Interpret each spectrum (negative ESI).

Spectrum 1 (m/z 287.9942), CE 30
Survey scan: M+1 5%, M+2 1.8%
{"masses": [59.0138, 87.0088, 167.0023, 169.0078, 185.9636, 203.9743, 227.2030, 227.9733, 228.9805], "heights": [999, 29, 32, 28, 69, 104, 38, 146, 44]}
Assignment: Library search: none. Candidate ion formulas, none certain: C8H8N3O5P2-, score 0.49; C6H11NO8PS-, score 0.13. Mass differences fit C2H4O2 to 227.9733. tR 3.9 min.

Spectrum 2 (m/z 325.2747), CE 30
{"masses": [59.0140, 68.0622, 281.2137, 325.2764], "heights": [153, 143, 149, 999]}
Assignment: Best ion formula, uncertain: C20H37O3-. A better scan would help confirm this. The spectrum may be mixed. tR 3.9 min.
Annotated peaks: m/z 59.0140 C2H3O2- | m/z 325.2764 precursor

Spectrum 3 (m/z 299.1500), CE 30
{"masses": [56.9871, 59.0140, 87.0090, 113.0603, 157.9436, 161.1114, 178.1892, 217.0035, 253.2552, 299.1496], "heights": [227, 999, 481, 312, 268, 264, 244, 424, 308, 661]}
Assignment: Best ion formula, uncertain: C15H23O6-. Another ion of the same compound would help confirm this. The spectrum may be mixed. tR 3.9 min.
Annotated peaks: m/z 59.0140 C2H3O2- | m/z 87.0090 C3H3O3- | m/z 113.0603 C6H9O2- (loss of C9H14O4) | m/z 299.1496 precursor

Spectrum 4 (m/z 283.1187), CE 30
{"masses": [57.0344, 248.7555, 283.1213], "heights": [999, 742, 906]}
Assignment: Ion formula C14H19O6-; adduct and structure open. A better scan would help confirm this. The spectrum may be mixed. tR 3.9 min.
Annotated peaks: m/z 57.0344 C3H5O- | m/z 283.1213 precursor

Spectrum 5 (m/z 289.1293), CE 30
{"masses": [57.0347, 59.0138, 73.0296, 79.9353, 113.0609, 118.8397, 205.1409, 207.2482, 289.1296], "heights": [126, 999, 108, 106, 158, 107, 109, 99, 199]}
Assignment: Best ion formula, uncertain: C13H21O7-. The spectrum may be mixed. tR 3.9 min.
Annotated peaks: m/z 57.0347 C3H5O- | m/z 59.0138 C2H3O2- | m/z 73.0296 C3H5O2- | m/z 113.0609 C6H9O2- (loss of C7H12O5) | m/z 289.1296 precursor

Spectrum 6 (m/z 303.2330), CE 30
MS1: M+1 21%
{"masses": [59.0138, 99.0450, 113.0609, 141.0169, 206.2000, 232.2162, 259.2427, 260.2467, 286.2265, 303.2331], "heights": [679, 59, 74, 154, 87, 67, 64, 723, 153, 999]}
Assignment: Likely formula C20H32O2 ([M-H]-, ion C20H31O2-). tR 3.9 min.

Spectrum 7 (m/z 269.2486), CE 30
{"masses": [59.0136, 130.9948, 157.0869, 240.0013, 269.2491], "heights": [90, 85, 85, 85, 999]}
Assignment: Best ion formula, uncertain: C17H33O2-. A better scan would help confirm this. The spectrum may be mixed. tR 3.9 min.

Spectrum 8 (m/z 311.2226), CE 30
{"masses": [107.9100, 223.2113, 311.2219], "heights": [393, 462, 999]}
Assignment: Best ion formula, uncertain: C18H31O4-. A better scan would help confirm this. The spectrum may be mixed. tR 3.9 min.

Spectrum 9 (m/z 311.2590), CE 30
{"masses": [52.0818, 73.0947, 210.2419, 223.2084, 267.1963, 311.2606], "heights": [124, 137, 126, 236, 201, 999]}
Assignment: Best ion formula, uncertain: C19H35O3-. The spectrum may be mixed. tR 3.9 min.

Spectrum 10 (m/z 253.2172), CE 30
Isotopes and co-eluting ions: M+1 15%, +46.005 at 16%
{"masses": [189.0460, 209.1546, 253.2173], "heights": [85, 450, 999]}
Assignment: Likely formula C16H30O2 ([M-H]-, ion C16H29O2-). A better scan would help confirm this. tR 3.9 min.
Annotated peaks: m/z 209.1546 C13H21O2- (loss of C3H8) | m/z 253.2173 precursor

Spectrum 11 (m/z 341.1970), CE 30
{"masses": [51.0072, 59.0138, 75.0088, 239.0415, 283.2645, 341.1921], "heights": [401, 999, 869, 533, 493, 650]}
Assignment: Best ion formula, uncertain: C18H29O6-. A better scan would help confirm this. The spectrum may be mixed. tR 3.9 min.
Annotated peaks: m/z 59.0138 C2H3O2- | m/z 75.0088 C2H3O3-

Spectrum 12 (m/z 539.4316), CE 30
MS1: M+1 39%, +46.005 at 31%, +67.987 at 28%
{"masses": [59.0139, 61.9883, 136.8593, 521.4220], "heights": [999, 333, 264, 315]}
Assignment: Best ion formula, uncertain: C32H59O6-. A better scan would help confirm this. tR 3.9 min.
Annotated peaks: m/z 59.0139 C2H3O2- | m/z 521.4220 C32H57O5- (loss of H2O)

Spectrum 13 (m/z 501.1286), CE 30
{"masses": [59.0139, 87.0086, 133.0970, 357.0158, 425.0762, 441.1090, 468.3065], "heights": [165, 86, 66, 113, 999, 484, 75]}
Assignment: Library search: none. No formula scored well. Mass differences fit C2H4O2 to 441.1090. The spectrum may be mixed. tR 3.9 min.

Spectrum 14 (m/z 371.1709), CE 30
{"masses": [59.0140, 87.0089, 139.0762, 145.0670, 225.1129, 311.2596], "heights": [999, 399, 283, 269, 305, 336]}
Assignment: Ion formula C18H27O8-; adduct and structure open. A better scan would help confirm this. The spectrum may be mixed. tR 3.9 min.
Annotated peaks: m/z 59.0140 C2H3O2- | m/z 87.0089 C3H3O3- | m/z 139.0762 C8H11O2- | m/z 225.1129 C12H17O4- (loss of C6H10O4)

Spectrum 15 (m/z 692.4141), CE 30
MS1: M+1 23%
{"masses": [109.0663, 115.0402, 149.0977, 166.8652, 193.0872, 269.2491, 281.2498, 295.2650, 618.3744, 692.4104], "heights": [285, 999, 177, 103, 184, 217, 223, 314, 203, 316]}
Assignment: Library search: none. No formula scored well. tR 3.9 min.

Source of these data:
Instrument: Thermo Orbitrap ID-X Tribrid
Study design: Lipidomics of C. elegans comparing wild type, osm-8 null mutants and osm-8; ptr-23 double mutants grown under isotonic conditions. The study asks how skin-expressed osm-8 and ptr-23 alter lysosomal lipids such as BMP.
Run type: pooled QC
Method: negative mode lipidomics, C18
Sample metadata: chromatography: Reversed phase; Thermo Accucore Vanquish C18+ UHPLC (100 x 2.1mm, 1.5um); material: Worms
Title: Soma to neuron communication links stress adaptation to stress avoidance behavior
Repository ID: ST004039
